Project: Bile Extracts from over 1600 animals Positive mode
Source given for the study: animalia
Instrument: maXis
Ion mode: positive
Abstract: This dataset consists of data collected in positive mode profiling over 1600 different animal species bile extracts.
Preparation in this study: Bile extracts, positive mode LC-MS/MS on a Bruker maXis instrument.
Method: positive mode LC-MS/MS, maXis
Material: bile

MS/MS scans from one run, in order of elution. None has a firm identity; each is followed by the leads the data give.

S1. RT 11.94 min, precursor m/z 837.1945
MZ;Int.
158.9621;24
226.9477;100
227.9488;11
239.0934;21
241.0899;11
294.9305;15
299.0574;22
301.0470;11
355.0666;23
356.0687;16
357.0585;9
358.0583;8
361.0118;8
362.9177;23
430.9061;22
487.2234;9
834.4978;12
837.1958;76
Reads as siloxane background ion. This scan alone may not settle the call. Confidence 0.93.

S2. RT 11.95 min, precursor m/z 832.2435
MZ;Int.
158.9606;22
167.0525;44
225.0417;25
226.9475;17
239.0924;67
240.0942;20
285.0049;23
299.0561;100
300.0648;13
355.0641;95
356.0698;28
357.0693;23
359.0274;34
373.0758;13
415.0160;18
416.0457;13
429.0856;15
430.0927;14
Reads as siloxane background ion. Confidence 0.95.

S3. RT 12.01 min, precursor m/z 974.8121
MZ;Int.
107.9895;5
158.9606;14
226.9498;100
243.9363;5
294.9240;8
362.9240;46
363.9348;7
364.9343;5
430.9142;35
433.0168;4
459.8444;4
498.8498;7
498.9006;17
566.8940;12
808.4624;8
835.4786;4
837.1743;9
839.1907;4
Tentative composition C63H108NO6+. This scan alone may not settle the call. Some main peaks are unassigned, so the spectrum may be mixed.

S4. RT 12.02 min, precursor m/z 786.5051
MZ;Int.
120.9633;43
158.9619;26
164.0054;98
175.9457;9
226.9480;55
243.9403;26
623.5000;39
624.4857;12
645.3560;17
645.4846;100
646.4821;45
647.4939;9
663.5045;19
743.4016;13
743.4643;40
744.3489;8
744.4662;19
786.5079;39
A weak lead: PE 38:6, C43H74NO8P, [M+Na]+.
